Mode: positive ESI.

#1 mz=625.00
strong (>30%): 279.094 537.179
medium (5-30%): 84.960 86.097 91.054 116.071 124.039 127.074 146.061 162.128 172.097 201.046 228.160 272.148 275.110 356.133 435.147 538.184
Reads as inorganic or metal-containing ion. A better scan would help confirm this. Retention 2.6 min.

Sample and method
Source given for the study: cover crops
Study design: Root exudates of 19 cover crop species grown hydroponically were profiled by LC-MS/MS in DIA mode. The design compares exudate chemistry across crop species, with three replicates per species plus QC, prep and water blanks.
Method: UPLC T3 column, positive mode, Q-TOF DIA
Material: root exudate
Setting: hydroponic
Title: CoverCrop RootExudates LCMS/MS DIA
Keywords: cover crops, root exudates
